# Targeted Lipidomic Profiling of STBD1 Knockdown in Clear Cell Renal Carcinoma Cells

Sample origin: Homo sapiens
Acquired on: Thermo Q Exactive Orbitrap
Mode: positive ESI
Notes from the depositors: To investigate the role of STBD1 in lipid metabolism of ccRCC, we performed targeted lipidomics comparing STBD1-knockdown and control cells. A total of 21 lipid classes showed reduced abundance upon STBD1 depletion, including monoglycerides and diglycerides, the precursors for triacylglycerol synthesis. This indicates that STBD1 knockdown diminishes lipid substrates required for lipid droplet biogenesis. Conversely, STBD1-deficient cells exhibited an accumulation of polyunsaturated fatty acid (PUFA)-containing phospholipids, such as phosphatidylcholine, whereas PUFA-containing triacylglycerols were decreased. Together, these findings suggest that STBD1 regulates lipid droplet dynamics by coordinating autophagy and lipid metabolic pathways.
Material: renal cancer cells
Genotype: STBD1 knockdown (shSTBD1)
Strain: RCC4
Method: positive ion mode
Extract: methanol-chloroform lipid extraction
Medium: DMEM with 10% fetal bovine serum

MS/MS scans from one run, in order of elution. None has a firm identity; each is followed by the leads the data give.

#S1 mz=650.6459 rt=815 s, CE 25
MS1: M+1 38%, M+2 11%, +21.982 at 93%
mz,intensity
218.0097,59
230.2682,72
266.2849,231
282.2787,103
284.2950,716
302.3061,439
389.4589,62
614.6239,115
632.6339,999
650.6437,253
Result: Ion formula C42H84NO3+; adduct and structure open.

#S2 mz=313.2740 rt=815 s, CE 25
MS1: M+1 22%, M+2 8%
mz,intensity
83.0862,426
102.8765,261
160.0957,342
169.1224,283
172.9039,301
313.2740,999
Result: Best ion formula, uncertain: C19H37O3+.

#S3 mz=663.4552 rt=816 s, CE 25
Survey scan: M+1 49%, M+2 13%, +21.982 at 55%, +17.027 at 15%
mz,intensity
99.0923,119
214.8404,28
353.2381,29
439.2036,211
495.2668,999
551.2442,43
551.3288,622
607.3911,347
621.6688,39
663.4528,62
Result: [M+H]+ of C42H63O4P, probably Tris(2,4-di-tert-butylphenyl)phosphate, CC(C)(C)c1ccc(OP(=O)(Oc2ccc(C(C)(C)C)cc2C(C)(C)C)Oc2ccc(C(C)(C)C)cc2C(C)(C)C)c(C(C)(C)C)c1.

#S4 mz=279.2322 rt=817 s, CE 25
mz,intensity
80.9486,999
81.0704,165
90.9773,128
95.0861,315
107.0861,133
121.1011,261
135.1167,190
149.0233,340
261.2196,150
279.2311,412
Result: Ion formula C18H31O2+; adduct and structure open. A better scan would help confirm this. The spectrum may be mixed.

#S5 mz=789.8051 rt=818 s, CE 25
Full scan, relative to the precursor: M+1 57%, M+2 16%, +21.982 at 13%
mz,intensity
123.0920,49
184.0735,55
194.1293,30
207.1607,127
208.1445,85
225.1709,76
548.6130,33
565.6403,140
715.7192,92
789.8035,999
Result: By mass alone: 123.0920 C7H11N2+.

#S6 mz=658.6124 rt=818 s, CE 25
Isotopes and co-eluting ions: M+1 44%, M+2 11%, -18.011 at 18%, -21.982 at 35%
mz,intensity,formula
89.0605,83,
91.0767,18,C4H11O2+
133.0862,54,
202.2398,17,
437.9114,20,
658.6109,999,C41H81NNaO3+ precursor
Result: Tentatively the lipid Cer 41:1;O2 (C41H81NO3, [M+Na]+). Another ion of the same compound would help confirm this. (p = 0.59)

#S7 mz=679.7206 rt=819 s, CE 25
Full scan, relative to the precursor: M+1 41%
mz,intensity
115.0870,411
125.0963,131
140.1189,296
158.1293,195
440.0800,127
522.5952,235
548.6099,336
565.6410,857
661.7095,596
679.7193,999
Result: Likely inorganic or metal-containing ion. (p = 0.80)

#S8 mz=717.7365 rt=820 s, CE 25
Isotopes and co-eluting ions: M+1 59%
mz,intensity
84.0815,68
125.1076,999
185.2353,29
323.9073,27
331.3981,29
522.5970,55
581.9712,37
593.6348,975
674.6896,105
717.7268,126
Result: By mass alone: 125.1076 C7H13N2+, 84.0815 C5H10N+.

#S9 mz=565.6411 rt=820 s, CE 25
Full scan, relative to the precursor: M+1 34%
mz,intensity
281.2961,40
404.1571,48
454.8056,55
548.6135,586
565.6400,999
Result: Best ion formula, uncertain: C38H81N2+. A better scan would help confirm this.

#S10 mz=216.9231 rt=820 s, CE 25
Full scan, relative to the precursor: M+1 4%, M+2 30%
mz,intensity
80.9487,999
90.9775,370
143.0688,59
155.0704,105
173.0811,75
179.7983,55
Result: Probably not a sample metabolite as such: salt cluster ion, C2H2O4ClNa4+. (p = 0.97)

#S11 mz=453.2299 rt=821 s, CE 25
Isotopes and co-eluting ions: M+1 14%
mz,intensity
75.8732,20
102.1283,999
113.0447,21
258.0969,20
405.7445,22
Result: By mass alone: 102.1283 C6H16N+.

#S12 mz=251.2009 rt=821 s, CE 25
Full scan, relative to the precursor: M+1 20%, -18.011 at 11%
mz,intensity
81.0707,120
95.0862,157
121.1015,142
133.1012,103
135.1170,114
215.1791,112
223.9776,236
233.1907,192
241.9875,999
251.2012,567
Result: Ion formula C16H27O2+; adduct and structure open.

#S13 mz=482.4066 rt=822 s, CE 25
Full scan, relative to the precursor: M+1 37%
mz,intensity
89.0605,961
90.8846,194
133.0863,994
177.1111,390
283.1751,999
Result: Ion formula C25H56NO7+; adduct and structure open. Class: Organooxygen compounds. (p = 1.00)

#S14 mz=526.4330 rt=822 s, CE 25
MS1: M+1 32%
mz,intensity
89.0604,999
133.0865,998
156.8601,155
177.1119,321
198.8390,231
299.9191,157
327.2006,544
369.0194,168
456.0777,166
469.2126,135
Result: Likely formula C27H56O8 ([M+NH4]+, ion C27H60NO8+). Class: Organooxygen compounds. A better scan would help confirm this. (p = 0.89).
Candidates for C27H56O8 [M+NH4]+, with the chance of each: CCCCCCCCCCCCCOCCOCCOCCOCCOCCOCCOCCO (24%); CC(C)CCCCCCCCCCOCCOCCOCCOCCOCCOCCOCCO (6%); CCCCCCCCCCCC(C)OCCOCCOCCOCCOCCOCCOCCO (in silico) (4%); not listed (66%)

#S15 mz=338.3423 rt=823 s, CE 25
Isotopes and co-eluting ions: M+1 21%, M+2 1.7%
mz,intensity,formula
83.0864,233,C6H11+
88.1127,884,C5H14N+
95.0863,243,C7H11+
97.1019,279,C7H13+
111.1170,175,C8H15+
121.1012,203,C9H13+
135.1170,199,C10H15+
303.3045,383,
321.3140,389,
338.3416,999,C22H44NO+ precursor
Result: Likely formula C22H43NO ([M+H]+, ion C22H44NO+). Class: Fatty Acyls. (p = 0.90)

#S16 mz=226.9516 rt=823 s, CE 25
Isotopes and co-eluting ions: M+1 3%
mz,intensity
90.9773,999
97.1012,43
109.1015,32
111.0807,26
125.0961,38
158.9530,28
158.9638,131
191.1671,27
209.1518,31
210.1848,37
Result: Probably not a sample metabolite as such: salt cluster ion, C3HO4F3Na3+. (p = 0.97)

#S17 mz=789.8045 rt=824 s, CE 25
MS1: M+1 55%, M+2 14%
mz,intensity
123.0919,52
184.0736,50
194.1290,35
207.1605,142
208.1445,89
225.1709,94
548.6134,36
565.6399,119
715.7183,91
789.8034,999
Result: By mass alone: 123.0919 C7H11N2+.

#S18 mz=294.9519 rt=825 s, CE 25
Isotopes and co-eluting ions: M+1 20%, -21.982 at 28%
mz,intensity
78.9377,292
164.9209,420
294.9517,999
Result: Likely inorganic or metal-containing ion. A better scan would help confirm this. (p = 0.78)

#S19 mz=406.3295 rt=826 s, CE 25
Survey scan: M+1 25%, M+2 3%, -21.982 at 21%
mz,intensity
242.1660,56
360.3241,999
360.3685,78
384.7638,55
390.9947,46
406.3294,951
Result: Best ion formula, uncertain: C23H45NNaO3+.

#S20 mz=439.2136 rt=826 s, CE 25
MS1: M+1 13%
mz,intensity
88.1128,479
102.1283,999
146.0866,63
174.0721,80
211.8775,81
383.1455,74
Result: By mass alone: 102.1283 C6H16N+, 88.1128 C5H14N+.

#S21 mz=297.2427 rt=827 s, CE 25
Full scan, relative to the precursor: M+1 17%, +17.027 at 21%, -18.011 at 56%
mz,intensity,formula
81.0707,194,C6H9+
83.0867,147,C6H11+
95.0862,287,C7H11+
97.0653,145,C6H9O+
109.1018,260,C8H13+
121.1015,249,C9H13+
243.2104,141,
261.2216,351,
279.2319,999,
297.2426,154,C18H33O3+ precursor
Result: Ion formula C18H33O3+; adduct and structure open. (p = 1.00)

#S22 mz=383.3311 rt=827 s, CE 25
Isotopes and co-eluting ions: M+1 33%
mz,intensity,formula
80.9484,35,
81.0706,91,C6H9+
95.0860,58,C7H11+
300.6746,40,
339.8304,37,
383.3313,999,C27H43O+ precursor
Result: Best ion formula, uncertain: C27H43O+. Class: Steroids and steroid derivatives. (p = 0.89).
Candidates for C27H42O [M+H]+, with the chance of each: 3,5-cholestadien-7-one, CC(C)CCCC(C)C1CCC2C3C(=O)C=C4C=CCCC4(C)C3CCC12C (42%); CC(C)CCCC(C)C1CCC2C3C(C=O)=C4C=CCCC4(C)C3CCC12C (8%); CC(C)CCCC(C)C1CCC2C3C=CC4=CCCC(=O)C4(C)C3CCC12C (7%); not listed (43%)

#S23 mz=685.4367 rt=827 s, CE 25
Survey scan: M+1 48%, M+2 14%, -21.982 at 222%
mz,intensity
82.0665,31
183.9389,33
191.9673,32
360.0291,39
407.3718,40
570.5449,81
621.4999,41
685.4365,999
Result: Ion formula C42H63NaO4P+; adduct and structure open. Another ion of the same compound would help confirm this.

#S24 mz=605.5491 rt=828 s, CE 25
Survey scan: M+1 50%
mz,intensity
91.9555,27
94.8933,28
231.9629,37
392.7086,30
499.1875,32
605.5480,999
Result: Likely inorganic or metal-containing ion. (p = 0.65)

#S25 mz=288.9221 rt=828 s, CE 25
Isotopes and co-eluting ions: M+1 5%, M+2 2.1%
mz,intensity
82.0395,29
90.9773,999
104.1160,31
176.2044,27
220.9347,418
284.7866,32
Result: Likely inorganic or metal-containing ion. (p = 0.65)

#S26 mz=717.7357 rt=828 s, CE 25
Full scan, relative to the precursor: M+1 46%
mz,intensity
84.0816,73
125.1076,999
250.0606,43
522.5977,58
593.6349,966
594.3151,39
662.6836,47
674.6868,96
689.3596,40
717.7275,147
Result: By mass alone: 125.1076 C7H13N2+, 84.0816 C5H10N+.

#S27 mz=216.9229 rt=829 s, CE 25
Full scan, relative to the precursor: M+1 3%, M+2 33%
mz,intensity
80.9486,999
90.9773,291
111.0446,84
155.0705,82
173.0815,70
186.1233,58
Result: Probably not a sample metabolite as such: salt cluster ion, C2H2O4ClNa4+. (p = 0.97)

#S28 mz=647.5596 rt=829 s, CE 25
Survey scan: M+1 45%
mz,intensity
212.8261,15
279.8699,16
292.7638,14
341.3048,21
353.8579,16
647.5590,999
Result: Likely inorganic or metal-containing ion. (p = 0.65)

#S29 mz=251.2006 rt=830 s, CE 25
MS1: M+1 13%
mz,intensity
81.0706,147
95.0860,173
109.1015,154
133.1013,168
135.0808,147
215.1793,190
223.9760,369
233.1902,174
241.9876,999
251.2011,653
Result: Ion formula C16H27O2+; adduct and structure open.

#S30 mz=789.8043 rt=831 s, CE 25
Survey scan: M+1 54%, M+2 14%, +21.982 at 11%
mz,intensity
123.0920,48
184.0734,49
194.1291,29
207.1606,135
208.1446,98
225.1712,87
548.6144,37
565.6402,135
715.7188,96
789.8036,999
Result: By mass alone: 123.0920 C7H11N2+.

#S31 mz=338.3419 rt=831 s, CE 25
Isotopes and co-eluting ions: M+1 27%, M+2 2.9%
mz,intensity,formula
81.0705,139,C6H9+
83.0863,243,C6H11+
88.1128,999,C5H14N+
95.0862,200,C7H11+
97.1017,281,C7H13+
111.1173,184,C8H15+
135.1174,174,C10H15+
303.3055,279,C22H39+ loss of H2O + NH3
321.3145,309,
338.3416,880,C22H44NO+ precursor
Result: [M+H]+ of FA 22:1 amide, C22H43NO. A better scan would help confirm this. (p = 0.91)

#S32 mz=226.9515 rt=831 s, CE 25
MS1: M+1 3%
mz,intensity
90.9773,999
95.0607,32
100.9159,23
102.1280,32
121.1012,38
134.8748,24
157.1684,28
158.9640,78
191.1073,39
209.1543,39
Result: Probably not a sample metabolite as such: salt cluster ion, C3HO4F3Na3+. (p = 0.97)

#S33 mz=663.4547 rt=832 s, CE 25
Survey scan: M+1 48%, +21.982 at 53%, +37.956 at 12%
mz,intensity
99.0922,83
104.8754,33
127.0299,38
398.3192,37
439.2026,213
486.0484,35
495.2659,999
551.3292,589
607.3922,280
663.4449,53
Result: [M+H]+ of C42H63O4P, probably Tris(2,4-di-tert-butylphenyl)phosphate, CC(C)(C)c1ccc(OP(=O)(Oc2ccc(C(C)(C)C)cc2C(C)(C)C)Oc2ccc(C(C)(C)C)cc2C(C)(C)C)c(C(C)(C)C)c1.

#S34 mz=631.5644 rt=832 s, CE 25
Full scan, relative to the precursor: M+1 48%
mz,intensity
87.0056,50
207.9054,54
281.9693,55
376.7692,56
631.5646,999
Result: Likely inorganic or metal-containing ion. (p = 0.65)
